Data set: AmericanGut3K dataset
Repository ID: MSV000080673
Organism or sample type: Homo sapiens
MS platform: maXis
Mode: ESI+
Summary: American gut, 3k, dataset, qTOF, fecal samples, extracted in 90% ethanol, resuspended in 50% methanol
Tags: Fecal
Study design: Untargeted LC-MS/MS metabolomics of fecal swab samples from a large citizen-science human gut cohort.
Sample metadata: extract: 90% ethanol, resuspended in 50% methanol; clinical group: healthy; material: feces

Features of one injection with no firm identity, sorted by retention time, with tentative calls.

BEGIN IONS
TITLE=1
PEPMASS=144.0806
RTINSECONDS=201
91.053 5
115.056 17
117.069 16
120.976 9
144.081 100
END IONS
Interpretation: Ion formula C10H10N+; adduct and structure open. Possibly formed in the source.

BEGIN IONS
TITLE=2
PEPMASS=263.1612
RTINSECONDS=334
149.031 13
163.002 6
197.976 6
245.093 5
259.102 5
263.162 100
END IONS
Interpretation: Tentative composition C14H24NaO3+. This ion alone may not settle the call.

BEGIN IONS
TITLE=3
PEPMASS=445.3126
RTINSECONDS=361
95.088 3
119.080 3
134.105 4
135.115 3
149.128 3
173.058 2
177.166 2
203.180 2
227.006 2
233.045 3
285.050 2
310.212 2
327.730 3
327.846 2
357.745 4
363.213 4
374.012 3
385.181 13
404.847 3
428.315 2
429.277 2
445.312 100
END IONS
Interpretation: Ion formula C22H46NaO7+; adduct and structure open. This ion alone may not settle the call.

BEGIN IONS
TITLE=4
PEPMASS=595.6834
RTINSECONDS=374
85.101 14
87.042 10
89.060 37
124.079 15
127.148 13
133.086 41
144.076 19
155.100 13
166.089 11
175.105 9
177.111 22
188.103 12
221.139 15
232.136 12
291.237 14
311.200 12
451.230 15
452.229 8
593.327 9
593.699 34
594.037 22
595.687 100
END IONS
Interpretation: Small ions: 144.076 C5H10N3O2+, 133.086 C6H13O3+, 127.148 C9H19+, 89.060 C4H9O2+, 85.101 C6H13+. Possible markers: 133.086 (polyethylene glycol unit), 89.060 (polyethylene glycol unit).

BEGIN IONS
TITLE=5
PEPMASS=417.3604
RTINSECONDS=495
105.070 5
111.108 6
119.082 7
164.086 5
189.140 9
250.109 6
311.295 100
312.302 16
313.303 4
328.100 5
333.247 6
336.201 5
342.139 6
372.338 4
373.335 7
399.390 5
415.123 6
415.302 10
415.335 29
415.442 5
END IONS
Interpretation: Tentative composition C24H49O5+. This scan alone may not settle the call. (p = 0.67).
Chance of each structure for C24H48O5 [M+H]+: 2-[2-(2-hydroxyethoxy)ethoxy]ethyl octadecanoate, CCCCCCCCCCCCCCCCCC(=O)OCCOCCOCCO (0.26); 2-[2-(2-hydroxyethoxy)ethoxy]ethyl 16-methylheptadecanoate, CC(C)CCCCCCCCCCCCCCC(=O)OCCOCCOCCO (0.15); other (0.59)
Peak assignments: 311.295: C20H39O2+; 105.070: C8H9+

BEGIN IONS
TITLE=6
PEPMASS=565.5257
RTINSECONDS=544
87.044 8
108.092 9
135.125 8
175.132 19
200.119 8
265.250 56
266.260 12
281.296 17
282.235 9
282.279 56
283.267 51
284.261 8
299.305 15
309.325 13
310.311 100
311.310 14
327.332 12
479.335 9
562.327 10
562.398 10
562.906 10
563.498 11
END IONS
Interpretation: The ion at 283.267 would be the monomer if this is a proton-bound dimer. Small ions: 87.044 C4H7O2+.
